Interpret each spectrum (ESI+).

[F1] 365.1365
# DOMINANT, over 30%
365.137 [precursor]
# INTERMEDIATE, 5 to 30%
55.055 [C4H7+] 67.055 [C5H7+] 71.065 81.070 [C6H9+] 91.931 95.086 [C7H11+] 109.101 [C8H13+] 121.101 [C9H13+] 148.008 292.842
Assignment: Ion formula probably C20H22NaO5+. Observed at 425 s.

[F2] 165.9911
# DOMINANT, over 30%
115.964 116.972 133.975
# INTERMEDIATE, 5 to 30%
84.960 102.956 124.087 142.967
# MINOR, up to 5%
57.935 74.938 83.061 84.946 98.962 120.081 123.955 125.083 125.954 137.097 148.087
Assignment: Reads as inorganic or metal-containing ion. Observed at 428 s.

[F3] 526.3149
# DOMINANT, over 30%
88.039 [C3H6NO2+] 106.050 [C3H8NO3+] 155.011 [C3H8O5P+] 341.306 [C21H41O3+]
# INTERMEDIATE, 5 to 30%
57.070 [C4H9+] 60.045 [C2H6NO+] 71.086 [C5H11+] 81.070 [C6H9+] 85.101 [C6H13+] 95.086 [C7H11+] 97.101 [C7H13+] 98.984 [H4O4P+] 104.107 [C5H14NO+] 173.021 [C3H10O6P+] 184.074 [C5H15NO4P+] 342.309 354.301 [C21H40NO3+] 421.272 [C21H42O6P+]
Assignment: Tentatively the lipid LPS 18:0 (C24H48NO9P, [M+H]+). Observed at 431 s.

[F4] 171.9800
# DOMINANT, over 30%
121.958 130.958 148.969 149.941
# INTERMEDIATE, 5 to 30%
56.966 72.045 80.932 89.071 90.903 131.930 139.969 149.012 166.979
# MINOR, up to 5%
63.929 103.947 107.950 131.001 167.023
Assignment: Reads as inorganic or metal-containing ion. Observed at 429 s.

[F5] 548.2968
# DOMINANT, over 30%
104.107 [C5H14NO+] 120.967 207.998 [C3H8NNaO6P+] 341.305 [C21H41O3+] 443.255 461.265 [C21H43NaO7P+ loss of C3H5NO2]
# INTERMEDIATE, 5 to 30%
57.070 [C4H9+] 71.086 [C5H11+] 86.097 [C5H12N+] 89.060 [C4H9O2+] 95.086 [C7H11+] 113.983 [C3NO4+] 133.086 [C6H13O3+] 176.993 [C3H7NaO5P+] 184.074 195.003 [C3H9NaO6P+] 345.780 548.297 [precursor]
Assignment: Tentatively the lipid LPS 18:0 (C24H48NO9P, [M+Na]+). Observed at 436 s.

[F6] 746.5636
# DOMINANT, over 30%
89.060 [C4H9O2+] 133.086 [C6H13O3+]
# INTERMEDIATE, 5 to 30%
87.044 [C4H7O2+] 177.113 [C8H17O4+]
# MINOR, up to 5%
145.094 157.123 175.097 177.143 280.984 366.019 664.273
Assignment: Likely formula C37H76O13 ([M+NH4]+, ion C37H80NO13+). Likely class: Organooxygen compounds. Observed at 435 s.
Candidates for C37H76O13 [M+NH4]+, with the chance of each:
CCCCCCCCCCCCCOCCOCCOCCOCCOCCOCCOCCOCCOCCOCCOCCOCCO, p=0.46
CC(C)CCCCCCCCCCOCCOCCOCCOCCOCCOCCOCCOCCOCCOCCOCCOCCO, p=0.04
something else, p=0.50

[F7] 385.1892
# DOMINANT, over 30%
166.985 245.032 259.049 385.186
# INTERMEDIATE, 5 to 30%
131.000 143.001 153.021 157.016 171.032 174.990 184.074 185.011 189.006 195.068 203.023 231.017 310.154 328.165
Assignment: Reads as metal adduct ion. Observed at 427 s.

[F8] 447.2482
# DOMINANT, over 30%
134.982 [CH5NaO4P+] 313.274 [C19H37O3+] 447.249 [precursor]
# INTERMEDIATE, 5 to 30%
57.070 [C4H9+] 71.086 [C5H11+] 85.101 [C6H13+] 88.039 95.086 [C7H11+] 109.102 [C8H13+]
# MINOR, up to 5%
57.034 [C3H5O+] 81.070 [C6H9+] 83.086 [C6H11+] 97.101 [C7H13+] 155.010 209.020 [C4H11NaO6P+] 314.276 353.266 [C19H38NaO4+ loss of CH3O3P] 415.225 [C19H37NaO6P+ loss of CH4O]
Assignment: Tentatively CCCCCCCCCCCCCCCC(=O)OCC(O)COP(=O)(O)OC or a related isomer (C20H41O7P, [M+Na]+). Likely class: Glycerophospholipids. Observed at 430 s.
Candidates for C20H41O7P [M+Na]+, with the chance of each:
CCCCCCCCCCCCCCCC(=O)OCC(O)COP(=O)(O)OC, p=0.50
CCCCCCCCCCCCCCCC(=O)OC(CO)COP(=O)(O)OC (in silico), p=0.05
something else, p=0.45

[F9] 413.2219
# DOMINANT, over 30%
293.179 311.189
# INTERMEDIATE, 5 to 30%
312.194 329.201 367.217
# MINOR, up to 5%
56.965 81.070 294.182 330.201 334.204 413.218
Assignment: Losses from the precursor: CH2O2 to 367.217. Tentative formulas, best first: C19H33N4O4S+ (96% of fragment height). Observed at 427 s.

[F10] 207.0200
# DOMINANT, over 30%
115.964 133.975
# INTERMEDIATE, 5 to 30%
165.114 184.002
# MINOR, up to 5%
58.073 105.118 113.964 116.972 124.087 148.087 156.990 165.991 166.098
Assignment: Reads as inorganic or metal-containing ion. A better scan would help confirm this. Observed at 425 s.

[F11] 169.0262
# DOMINANT, over 30%
113.000 [CH6O4P+ loss of C3H4O]
# INTERMEDIATE, 5 to 30%
57.034 [C3H5O+] 117.960 118.968 119.957 135.970 169.027 [precursor]
# MINOR, up to 5%
118.960 119.967 120.965 137.968
Assignment: Likely formula C4H9O5P ([M+H]+, ion C4H10O5P+). Likely class: Organic phosphoric acids and derivatives. A better scan would help confirm this. Observed at 430 s.
Candidates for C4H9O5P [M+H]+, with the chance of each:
methyl oxiran-2-ylmethyl hydrogen phosphate, COP(=O)(O)OCC1CO1, p=0.12
COP1(=O)OCC(O)CO1, p=0.03
something else, p=0.85

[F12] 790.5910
# DOMINANT, over 30%
89.060 [C4H9O2+] 133.086 [C6H13O3+]
# INTERMEDIATE, 5 to 30%
87.044 [C4H7O2+] 177.113 [C8H17O4+]
# MINOR, up to 5%
84.045 104.108 129.823 175.098 184.073 200.052 347.225 443.993 446.669 592.808
Assignment: Ion formula probably C39H84NO14+. Observed at 433 s.
Candidates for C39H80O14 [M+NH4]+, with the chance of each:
CCCCCCCCCCCCCOCCOCCOCCOCCOCCOCCOCCOCCOCCOCCOCCOCCOCCO, p=0.47
something else, p=0.53

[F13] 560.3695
# DOMINANT, over 30%
104.107 [C5H14NO+]
# INTERMEDIATE, 5 to 30%
86.097 [C5H12N+] 146.982 [C2H5NaO4P+] 501.295 [C24H47NaO7P+ loss of C3H9N] 560.371 [precursor]
# MINOR, up to 5%
104.887 136.164 262.707 321.164 355.321 409.864 502.306 538.154
Assignment: Probably LPC 19:0, C27H56NO7P, as [M+Na]+. Observed at 432 s.

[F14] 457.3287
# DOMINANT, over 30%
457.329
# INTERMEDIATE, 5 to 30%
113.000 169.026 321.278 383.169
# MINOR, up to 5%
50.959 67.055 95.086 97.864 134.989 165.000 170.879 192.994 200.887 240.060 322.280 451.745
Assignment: Low-mass fragments fit 95.086 C7H11+, 67.055 C5H7+. Observed at 434 s.

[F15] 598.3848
# DOMINANT, over 30%
104.107 [C5H14NO+]
# INTERMEDIATE, 5 to 30%
86.097 [C5H12N+] 146.982 [C2H5NaO4P+] 424.222 [C20H36NNaO5P+] 489.473 539.312 [C27H49NaO7P+ loss of C3H9N]
# MINOR, up to 5%
140.174 283.336 [C20H43+]
Assignment: Probably PC O-22:2, C30H58NO7P, as [M+Na]+. Observed at 431 s.

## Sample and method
Organism: Mus musculus
Acquired on: Q Exactive
Method: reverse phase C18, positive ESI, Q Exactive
Extract: methanol-water (1:1)
Study: ABX 3D Mouse Plates 1-16
